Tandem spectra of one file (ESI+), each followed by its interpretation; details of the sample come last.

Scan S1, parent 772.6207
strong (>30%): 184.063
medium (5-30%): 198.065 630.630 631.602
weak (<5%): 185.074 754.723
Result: Best ion formula, uncertain: C44H87NO7P+. RT 21.7 min.

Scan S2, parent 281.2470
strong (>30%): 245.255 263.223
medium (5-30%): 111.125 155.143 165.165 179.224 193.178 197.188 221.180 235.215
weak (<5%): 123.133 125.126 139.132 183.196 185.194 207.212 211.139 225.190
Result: Best ion formula, uncertain: C18H33O2+. Much of the strong signal is not assigned to this ion. RT 9.5 min.

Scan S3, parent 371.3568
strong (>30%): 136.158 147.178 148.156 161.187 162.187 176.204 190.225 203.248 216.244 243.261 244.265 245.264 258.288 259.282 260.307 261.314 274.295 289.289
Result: Best ion formula, uncertain: C27H45+. The selected precursor is its M+2 isotope peak. RT 29.4 min.

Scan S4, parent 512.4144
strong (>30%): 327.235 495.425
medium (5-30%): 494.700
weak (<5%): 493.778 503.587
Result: Composition C26H58NO8+; not identified further. A better scan would help confirm this. Much of the strong signal is not assigned to this ion. RT 7.2 min.

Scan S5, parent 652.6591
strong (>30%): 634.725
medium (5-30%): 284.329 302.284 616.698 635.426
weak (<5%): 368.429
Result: Best ion formula, uncertain: C42H86NO3+. Much of the strong signal is not assigned to this ion. RT 25.9 min.

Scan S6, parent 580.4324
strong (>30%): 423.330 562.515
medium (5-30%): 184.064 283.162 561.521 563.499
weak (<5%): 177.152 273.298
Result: Best ion formula, uncertain: C30H63NO7P+. Much of the strong signal is not assigned to this ion. RT 13.5 min.

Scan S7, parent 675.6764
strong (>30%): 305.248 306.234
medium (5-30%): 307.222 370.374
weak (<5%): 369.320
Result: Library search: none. Candidate ion formulas, none certain: C44H87N2O2+ (score 0.43, explains 71%). RT 29.4 min.

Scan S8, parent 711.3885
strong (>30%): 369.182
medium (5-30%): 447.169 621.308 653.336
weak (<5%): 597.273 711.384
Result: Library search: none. Candidate ion formulas, none certain: C32H59N2O15+ (score 0.17, explains 88%). RT 9.9 min.

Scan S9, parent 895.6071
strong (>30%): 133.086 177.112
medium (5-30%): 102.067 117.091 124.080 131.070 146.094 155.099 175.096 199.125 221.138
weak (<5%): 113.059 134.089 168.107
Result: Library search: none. No formula scored well. Fragments with one fitting formula: 133.086 C6H13O3+, 131.070 C6H11O3+, 117.091 C6H13O2+. RT 6.7 min.

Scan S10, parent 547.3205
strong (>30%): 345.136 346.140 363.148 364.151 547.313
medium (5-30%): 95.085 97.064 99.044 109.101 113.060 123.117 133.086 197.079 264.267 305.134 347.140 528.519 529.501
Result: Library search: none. No formula scored well. Fragments with one fitting formula: 133.086 C6H13O3+, 123.117 C9H15+, 113.060 C6H9O2+, 109.101 C8H13+, 99.044 C5H7O2+, 97.064 C6H9O+, 95.085 C7H11+. RT 15.7 min.

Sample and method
Organism or sample type: Homo sapiens
Mass spectrometer: LTQ Velos ETD
Study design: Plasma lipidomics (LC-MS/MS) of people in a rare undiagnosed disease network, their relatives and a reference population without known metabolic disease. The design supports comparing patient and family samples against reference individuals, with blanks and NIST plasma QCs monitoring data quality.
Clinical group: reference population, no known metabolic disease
Method: LC-MS/MS lipidomics positive mode
Material: blood plasma
Data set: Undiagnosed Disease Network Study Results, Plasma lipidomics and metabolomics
